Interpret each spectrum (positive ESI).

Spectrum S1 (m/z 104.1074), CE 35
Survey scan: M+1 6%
104.1074 999 C5H14NO+ precursor
86.0605 17
60.0816 88 C3H10N+ protonated trimethylamine
58.0658 10 C3H8N+ dimethyliminium
Assignment: [M]+ of C5H14NO, probably Choline, C[N+](C)(C)CCO. Class: Organonitrogen compounds. Confidence 0.89. tR 9.1 min.
Chance of each structure for C5H14NO [M]+: Choline, C[N+](C)(C)CCO, p=89%; not listed, p=11%

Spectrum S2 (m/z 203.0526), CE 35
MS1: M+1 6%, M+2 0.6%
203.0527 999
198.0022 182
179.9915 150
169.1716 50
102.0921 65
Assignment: Ion formula probably C6H12NaO6+. Another ion of the same compound would help confirm this. tR 9.1 min.

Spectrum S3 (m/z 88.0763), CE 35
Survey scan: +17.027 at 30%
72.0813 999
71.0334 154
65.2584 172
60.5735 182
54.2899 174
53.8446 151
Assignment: Ion formula probably C4H10NO+. tR 9.2 min.

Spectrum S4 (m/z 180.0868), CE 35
180.0886 999 C6H14NO5+ precursor
88.0402 688 C3H6NO2+ (loss of C3H8O3)
85.0295 659 C4H5O2+ (loss of C2H9NO3)
56.9971 464 C2HO2+
Assignment: Ion formula probably C6H14NO5+. Confidence 0.64. The spectrum may be mixed. tR 9.3 min.
Chance of each structure for C6H13NO5 [M+H]+: 2-amino-6-(hydroxymethyl)oxane-3,4,5-triol, NC1OC(CO)C(O)C(O)C1O, p=31%; not listed, p=69%

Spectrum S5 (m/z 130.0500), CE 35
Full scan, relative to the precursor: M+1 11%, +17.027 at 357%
99.9123 133
90.0556 999
86.0970 541
86.0607 622 C4H8NO+ (loss of CO2)
62.0948 105
Assignment: Ion formula probably C5H8NO3+. This scan alone may not settle the call. Confidence 0.82. tR 9.3 min.

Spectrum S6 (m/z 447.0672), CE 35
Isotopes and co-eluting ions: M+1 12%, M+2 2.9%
112.0509 999 C4H6N3O+
97.0288 68 C5H5O2+
Assignment: Likely Cdp-ethanolamine, NCCOP(=O)(O)OP(=O)(O)OCC1OC(n2ccc(N)nc2=O)C(O)C1O or a close isomer (C11H20N4O11P2, [M+H]+). Class: Pyrimidine nucleotides. Confidence 0.83. tR 9.4 min.
Chance of each structure for C11H20N4O11P2 [M+H]+: Cdp-ethanolamine, NCCOP(=O)(O)OP(=O)(O)OCC1OC(n2ccc(N)nc2=O)C(O)C1O, p=50%; NCCOP(=O)(OCC1OC(n2ccc(N)nc2=O)C(O)C1O)OP(=O)(O)O, p=4%; not listed, p=46%

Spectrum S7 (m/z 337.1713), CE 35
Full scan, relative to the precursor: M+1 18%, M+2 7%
257.1616 104 C11H21N4O3+ (loss of CH4O4)
256.9278 174
238.9176 55
217.1293 159 C8H17N4O3+
216.1231 106 C10H18NO4+
173.1397 999 C7H17N4O+
156.1132 135 C7H14N3O+
131.1292 65 C5H15N4+
114.1031 512 C5H12N3+
114.0918 611 C6H12NO+
112.0872 200 C5H10N3+
72.0814 72 C4H10N+
70.0658 443 C4H8N+
60.0564 135
Assignment: Ion formula probably C12H25N4O7+. Confidence 0.64. tR 9.5 min.

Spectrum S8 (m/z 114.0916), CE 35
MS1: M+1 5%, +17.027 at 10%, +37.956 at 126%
105.9124 155
88.0762 411 C4H10NO+ (loss of C2H2)
70.0659 999 C4H8N+ (loss of C2H4O)
61.9705 135
Assignment: Likely formula C6H11NO ([M+H]+, ion C6H12NO+). Confidence 0.77. tR 9.6 min.
Chance of each structure for C6H11NO [M+H]+: 2,4,5-trimethyl-2,5-dihydro-1,3-oxazole, CC1=NC(C)OC1C, p=14%; not listed, p=86%

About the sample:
Organism: Mus musculus
Mass spectrometer: Thermo Q Exactive Orbitrap
Treatment: 13C-glucose infusion of dam for 3 hours
Time: embryonic day 15
Material: fetal heart
Health: diabetic pregnancy (hyperglycemic)
Genotype: Akita diabetic dam
Title: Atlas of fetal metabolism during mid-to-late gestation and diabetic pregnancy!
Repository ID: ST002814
